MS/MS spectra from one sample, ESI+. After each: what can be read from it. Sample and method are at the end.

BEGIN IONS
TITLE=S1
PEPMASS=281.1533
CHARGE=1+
79.0548 2
123.0807 4
133.0649 100 C9H9O+
175.0754 30 C11H11O2+
281.1535 43 C19H21O2+ precursor
END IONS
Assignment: Ion C19H21O2+, likely [M+H]+ of C19H20O2; structure open. Confidence 0.80. Elutes at 11.0 min.

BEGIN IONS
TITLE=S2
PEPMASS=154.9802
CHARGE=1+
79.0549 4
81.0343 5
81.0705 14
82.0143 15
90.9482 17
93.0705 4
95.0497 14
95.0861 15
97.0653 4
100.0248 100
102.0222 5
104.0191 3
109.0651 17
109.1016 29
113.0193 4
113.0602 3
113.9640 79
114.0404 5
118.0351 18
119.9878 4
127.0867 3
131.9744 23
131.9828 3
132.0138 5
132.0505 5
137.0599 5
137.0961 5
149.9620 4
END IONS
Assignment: Unknown. Elutes at 0.7 min.

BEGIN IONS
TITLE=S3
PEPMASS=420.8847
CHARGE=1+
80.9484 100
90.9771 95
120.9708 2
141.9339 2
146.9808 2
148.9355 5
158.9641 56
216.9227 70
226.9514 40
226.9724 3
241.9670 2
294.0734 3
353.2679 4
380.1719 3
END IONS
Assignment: Likely inorganic or metal-containing ion. Confidence 0.80. Elutes at 10.6 min.

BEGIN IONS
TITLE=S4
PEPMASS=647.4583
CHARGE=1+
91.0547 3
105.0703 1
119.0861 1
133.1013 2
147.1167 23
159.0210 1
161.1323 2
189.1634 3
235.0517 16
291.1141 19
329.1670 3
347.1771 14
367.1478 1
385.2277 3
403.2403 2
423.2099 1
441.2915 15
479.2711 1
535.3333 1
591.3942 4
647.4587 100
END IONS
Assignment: [M+H]+ of C42H63O3P; best candidate, uncertain: Irgafos 168, CC(C)(C)c1ccc(OP(Oc2ccc(C(C)(C)C)cc2C(C)(C)C)Oc2ccc(C(C)(C)C)cc2C(C)(C)C)c(C(C)(C)C)c1. Elutes at 12.9 min.

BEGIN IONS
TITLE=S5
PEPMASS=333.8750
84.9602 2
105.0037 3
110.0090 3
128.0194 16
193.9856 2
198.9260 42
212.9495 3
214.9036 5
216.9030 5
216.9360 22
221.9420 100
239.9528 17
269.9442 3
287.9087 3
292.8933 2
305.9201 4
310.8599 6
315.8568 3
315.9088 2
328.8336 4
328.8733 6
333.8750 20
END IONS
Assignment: Likely inorganic or metal-containing ion. Confidence 0.65. Elutes at 0.6 min.

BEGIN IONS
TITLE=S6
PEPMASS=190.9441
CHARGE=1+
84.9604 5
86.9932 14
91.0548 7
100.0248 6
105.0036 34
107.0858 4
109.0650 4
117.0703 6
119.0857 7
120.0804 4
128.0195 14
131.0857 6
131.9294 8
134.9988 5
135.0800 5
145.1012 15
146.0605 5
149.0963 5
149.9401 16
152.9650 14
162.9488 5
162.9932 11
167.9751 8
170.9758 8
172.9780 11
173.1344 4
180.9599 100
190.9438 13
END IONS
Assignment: Not annotated. Elutes at 0.6 min.

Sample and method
Source given for the study: environmental samples
Acquired on: Q Exactive
Preparation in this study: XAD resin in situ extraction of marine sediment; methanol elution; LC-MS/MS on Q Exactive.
Material: marine sediment
Extract: XAD resin in situ extraction
Study: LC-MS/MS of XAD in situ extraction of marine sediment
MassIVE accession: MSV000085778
